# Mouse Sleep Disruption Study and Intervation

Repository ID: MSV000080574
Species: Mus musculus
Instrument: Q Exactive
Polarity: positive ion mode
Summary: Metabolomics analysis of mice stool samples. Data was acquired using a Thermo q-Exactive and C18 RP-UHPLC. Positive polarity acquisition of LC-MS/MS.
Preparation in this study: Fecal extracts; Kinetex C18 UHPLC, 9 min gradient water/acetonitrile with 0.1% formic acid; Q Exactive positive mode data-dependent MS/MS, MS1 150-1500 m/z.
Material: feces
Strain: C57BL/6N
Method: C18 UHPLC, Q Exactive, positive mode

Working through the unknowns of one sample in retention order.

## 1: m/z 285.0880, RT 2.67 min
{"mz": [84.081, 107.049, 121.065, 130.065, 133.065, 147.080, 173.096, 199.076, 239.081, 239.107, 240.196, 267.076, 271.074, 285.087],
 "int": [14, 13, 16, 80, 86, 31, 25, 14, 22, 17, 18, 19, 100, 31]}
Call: By mass alone: 130.065 C9H8N+, 84.081 C5H10N+. Commonly read as 130.065 (indole methylene), though other structures fit.

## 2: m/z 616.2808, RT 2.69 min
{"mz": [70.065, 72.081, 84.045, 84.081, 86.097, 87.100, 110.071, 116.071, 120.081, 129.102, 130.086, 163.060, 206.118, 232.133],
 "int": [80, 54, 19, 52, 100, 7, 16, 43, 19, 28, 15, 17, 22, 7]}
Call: By mass alone: 129.102 C6H13N2O+, 120.081 C8H10N+, 116.071 C5H10NO2+, 86.097 C5H12N+, 84.081 C5H10N+, 84.045 C4H6NO+, 72.081 C4H10N+, 70.065 C4H8N+. Commonly read as 120.081 (phenylalanine immonium), 86.097 (leucine or isoleucine immonium), 84.081 (lysine or pipecolate immonium), though other structures fit.

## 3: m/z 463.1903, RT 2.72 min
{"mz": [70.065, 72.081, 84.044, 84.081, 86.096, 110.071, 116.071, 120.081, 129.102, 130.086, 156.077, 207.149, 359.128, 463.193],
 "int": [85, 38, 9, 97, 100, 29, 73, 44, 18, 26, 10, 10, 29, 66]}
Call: By mass alone: 120.081 C8H10N+, 116.071 C5H10NO2+, 86.096 C5H12N+, 84.081 C5H10N+, 84.044 C4H6NO+, 72.081 C4H10N+, 70.065 C4H8N+. Commonly read as 120.081 (phenylalanine immonium), 86.096 (leucine or isoleucine immonium), 84.081 (lysine or pipecolate immonium), though other structures fit. Formula candidates: C19H31N2O11+ (92% of fragment height).

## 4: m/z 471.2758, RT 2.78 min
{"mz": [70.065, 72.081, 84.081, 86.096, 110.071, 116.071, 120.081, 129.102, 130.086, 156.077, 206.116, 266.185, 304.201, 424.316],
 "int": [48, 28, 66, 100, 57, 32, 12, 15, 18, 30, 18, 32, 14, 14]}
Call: By mass alone: 120.081 C8H10N+, 116.071 C5H10NO2+, 86.096 C5H12N+, 84.081 C5H10N+, 72.081 C4H10N+, 70.065 C4H8N+. Commonly read as 86.096 (leucine or isoleucine immonium), 84.081 (lysine or pipecolate immonium), 70.065 (proline immonium), though other structures fit.

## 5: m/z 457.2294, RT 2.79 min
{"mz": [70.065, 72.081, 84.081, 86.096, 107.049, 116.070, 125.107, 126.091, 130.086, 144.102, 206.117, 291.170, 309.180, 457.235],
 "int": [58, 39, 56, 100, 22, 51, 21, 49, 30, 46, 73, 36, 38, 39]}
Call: By mass alone: 125.107 C7H13N2+, 116.070 C5H10NO2+, 86.096 C5H12N+, 84.081 C5H10N+, 72.081 C4H10N+, 70.065 C4H8N+. Commonly read as 86.096 (leucine or isoleucine immonium), 84.081 (lysine or pipecolate immonium), 70.065 (proline immonium), though other structures fit. Formula candidates: C20H33N4O8+ (100% of fragment height).

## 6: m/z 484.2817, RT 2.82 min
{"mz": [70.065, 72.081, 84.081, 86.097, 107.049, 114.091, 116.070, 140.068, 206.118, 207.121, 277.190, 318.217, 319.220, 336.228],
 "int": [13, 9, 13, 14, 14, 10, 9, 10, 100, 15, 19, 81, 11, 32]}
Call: By mass alone: 116.070 C5H10NO2+, 86.097 C5H12N+, 84.081 C5H10N+, 72.081 C4H10N+, 70.065 C4H8N+.

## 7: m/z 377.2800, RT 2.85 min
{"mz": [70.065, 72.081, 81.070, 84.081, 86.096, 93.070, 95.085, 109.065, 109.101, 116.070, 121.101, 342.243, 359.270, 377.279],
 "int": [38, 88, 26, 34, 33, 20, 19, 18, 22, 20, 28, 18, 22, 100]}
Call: Ion formula probably C22H37N2O3+. This scan alone may not settle the call.
Peaks:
70.065 = C4H8N+
72.081 = C4H10N+
81.070 = C6H9+
84.081 = C5H10N+
86.096 = C5H12N+
93.070 = C7H9+
95.085 = C7H11+
109.065 = C7H9O+
109.101 = C8H13+
116.070 = C5H10NO2+
121.101 = C9H13+
342.243 = C22H32NO2+
359.270 = C22H35N2O2+
377.279 = C22H37N2O3+ precursor

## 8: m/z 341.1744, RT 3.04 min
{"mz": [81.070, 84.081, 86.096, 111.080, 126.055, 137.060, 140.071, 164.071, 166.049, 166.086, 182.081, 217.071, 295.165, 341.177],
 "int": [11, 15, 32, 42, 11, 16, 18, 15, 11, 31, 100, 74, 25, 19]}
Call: By mass alone: 140.071 C7H10NO2+, 86.096 C5H12N+, 84.081 C5H10N+, 81.070 C6H9+. Commonly read as 86.096 (leucine or isoleucine immonium), 84.081 (lysine or pipecolate immonium), though other structures fit.

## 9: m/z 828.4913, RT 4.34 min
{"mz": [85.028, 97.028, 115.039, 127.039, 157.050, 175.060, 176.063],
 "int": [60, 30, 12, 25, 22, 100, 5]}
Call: By mass alone: 115.039 C5H7O3+, 85.028 C4H5O2+.

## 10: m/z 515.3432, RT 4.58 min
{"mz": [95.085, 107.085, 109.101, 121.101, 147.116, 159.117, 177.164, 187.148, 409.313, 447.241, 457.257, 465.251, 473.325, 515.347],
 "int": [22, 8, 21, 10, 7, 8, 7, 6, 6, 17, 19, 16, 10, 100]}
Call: By mass alone: 159.117 C12H15+, 147.116 C11H15+, 121.101 C9H13+, 109.101 C8H13+, 107.085 C8H11+, 95.085 C7H11+.

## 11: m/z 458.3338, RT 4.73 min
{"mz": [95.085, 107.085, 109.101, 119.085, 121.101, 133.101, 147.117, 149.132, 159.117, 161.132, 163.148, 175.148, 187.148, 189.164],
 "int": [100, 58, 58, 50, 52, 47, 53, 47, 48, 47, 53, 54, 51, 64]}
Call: Composition C29H45O4+; not identified further. What was isolated is the M+1 isotope of that ion.

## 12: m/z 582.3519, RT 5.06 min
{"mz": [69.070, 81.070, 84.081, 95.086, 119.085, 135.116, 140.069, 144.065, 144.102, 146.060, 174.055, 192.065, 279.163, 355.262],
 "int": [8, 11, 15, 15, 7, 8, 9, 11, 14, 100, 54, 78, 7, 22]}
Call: By mass alone: 144.102 C7H14NO2+, 144.065 C6H10NO3+, 119.085 C9H11+, 95.086 C7H11+, 84.081 C5H10N+, 81.070 C6H9+, 69.070 C5H9+. Commonly read as 84.081 (lysine or pipecolate immonium), though other structures fit.
